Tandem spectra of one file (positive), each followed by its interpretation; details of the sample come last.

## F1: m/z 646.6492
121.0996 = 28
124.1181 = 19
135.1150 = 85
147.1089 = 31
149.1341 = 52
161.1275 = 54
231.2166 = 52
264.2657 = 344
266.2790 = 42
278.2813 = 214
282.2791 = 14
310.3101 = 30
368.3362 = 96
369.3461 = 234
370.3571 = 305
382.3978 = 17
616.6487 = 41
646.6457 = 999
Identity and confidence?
Tentative composition C43H84NO2+. Another ion of the same compound would help confirm this. Eluted at 546 s.

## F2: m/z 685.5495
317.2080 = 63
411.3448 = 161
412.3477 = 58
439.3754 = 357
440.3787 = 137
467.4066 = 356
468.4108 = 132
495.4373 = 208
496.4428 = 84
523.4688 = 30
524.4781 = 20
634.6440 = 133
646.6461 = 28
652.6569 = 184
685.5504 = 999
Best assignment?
Tentative composition C45H74NaO3+. A better scan would help confirm this. Eluted at 547 s.

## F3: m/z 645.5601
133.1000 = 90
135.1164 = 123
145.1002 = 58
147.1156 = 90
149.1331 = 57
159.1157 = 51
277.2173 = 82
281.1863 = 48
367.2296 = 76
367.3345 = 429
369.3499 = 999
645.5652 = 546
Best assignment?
Low-mass fragments fit 159.1157 C12H15+, 147.1156 C11H15+, 145.1002 C11H13+, 135.1164 C10H15+, 133.1000 C10H13+. Formula: undetermined. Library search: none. Eluted at 549 s.

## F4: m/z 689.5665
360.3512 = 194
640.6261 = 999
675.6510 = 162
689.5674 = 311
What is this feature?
Ion formula C41H78NaO6+; adduct and structure open. Another ion of the same compound would help confirm this. Some main peaks are unassigned, so the spectrum may be mixed. Eluted at 550 s.

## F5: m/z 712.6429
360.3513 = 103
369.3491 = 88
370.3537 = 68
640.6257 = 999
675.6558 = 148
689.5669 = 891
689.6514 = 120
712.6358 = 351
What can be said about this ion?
Ion formula C43H86NO6+; adduct and structure open. Eluted at 550 s.

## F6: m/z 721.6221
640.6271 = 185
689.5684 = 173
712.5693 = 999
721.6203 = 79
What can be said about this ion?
Tentative composition C47H81N2O3+. Another ion of the same compound would help confirm this. Some main peaks are unassigned, so the spectrum may be mixed. Eluted at 550 s.

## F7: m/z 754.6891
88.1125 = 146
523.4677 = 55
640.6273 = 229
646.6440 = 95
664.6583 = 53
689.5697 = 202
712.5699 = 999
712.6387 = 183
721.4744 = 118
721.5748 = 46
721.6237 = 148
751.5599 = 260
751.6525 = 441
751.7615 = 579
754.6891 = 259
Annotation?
Tentative composition C46H92NO6+. Some main peaks are unassigned, so the spectrum may be mixed. Eluted at 551 s.

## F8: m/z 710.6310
149.0223 = 49 [C8H5O3+]
303.2313 = 58 [C20H31O2+]
367.3345 = 50 [C27H43+]
369.3503 = 999 [C27H45+]
391.2825 = 72
411.3454 = 165 [C25H47O4+]
437.3600 = 132 [C27H49O4+]
439.3765 = 76 [C27H51O4+]
465.3921 = 163 [C29H53O4+]
467.4087 = 64 [C29H55O4+]
493.4228 = 131 [C31H57O4+]
521.4539 = 174 [C33H61O4+]
549.4856 = 74 [C35H65O4+]
671.5735 = 441
692.6305 = 52
710.6292 = 984 [C43H84NO6+ (precursor)]
Which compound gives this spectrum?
Ion C43H84NO6+, likely [M+NH4]+ of C43H80O6; structure open. Likely class: Glycerolipids. A better scan would help confirm this. Estimated probability 0.83. Eluted at 552 s.

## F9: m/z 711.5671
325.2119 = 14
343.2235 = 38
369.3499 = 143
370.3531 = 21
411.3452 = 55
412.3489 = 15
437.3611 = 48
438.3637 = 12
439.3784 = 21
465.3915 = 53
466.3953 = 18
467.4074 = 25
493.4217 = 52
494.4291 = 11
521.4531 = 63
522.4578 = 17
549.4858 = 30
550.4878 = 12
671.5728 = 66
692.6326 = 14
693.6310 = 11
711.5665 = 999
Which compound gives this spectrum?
Tentative composition C47H76NaO3+. A better scan would help confirm this. Eluted at 552 s.

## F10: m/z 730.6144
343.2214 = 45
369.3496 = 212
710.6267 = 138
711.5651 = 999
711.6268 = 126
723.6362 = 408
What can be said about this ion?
Tentative composition C49H80NO3+. A better scan would help confirm this. Some main peaks are unassigned, so the spectrum may be mixed. Eluted at 553 s.

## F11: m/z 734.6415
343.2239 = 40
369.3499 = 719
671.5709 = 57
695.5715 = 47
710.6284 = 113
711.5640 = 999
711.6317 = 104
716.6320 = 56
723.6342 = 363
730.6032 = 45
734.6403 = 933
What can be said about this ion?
Tentative composition C49H84NO3+. A better scan would help confirm this. Eluted at 553 s.

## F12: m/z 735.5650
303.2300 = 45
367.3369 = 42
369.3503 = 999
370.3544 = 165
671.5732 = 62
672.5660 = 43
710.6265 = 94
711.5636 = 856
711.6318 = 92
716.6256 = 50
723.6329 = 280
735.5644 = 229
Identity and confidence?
Tentatively the lipid CE 22:6;O (C49H76O3, [M+Na]+). Eluted at 553 s.

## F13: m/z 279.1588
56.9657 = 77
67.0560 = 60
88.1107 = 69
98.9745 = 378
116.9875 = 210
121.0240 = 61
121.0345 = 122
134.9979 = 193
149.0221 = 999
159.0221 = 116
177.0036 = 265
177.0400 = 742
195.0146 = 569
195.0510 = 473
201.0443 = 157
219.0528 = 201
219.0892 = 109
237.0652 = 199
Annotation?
Ion C16H23O4+, likely [M+H]+ of C16H22O4; structure open. Some main peaks are unassigned, so the spectrum may be mixed. Eluted at 554 s.

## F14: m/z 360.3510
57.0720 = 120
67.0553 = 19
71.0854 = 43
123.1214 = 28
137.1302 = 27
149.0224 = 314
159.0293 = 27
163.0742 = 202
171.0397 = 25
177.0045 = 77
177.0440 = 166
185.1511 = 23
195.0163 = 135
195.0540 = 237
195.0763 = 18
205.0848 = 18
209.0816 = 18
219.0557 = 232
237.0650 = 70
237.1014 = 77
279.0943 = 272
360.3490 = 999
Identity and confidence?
Low-mass fragments fit 71.0854 C5H11+. Formula: undetermined. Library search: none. Eluted at 554 s.

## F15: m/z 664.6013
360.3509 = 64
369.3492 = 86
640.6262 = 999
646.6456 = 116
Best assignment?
Ion formula C45H78NO2+; adduct and structure open. A better scan would help confirm this. Some main peaks are unassigned, so the spectrum may be mixed. Eluted at 555 s.

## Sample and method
Organism or sample type: Homo sapiens
Material: plasma
Project: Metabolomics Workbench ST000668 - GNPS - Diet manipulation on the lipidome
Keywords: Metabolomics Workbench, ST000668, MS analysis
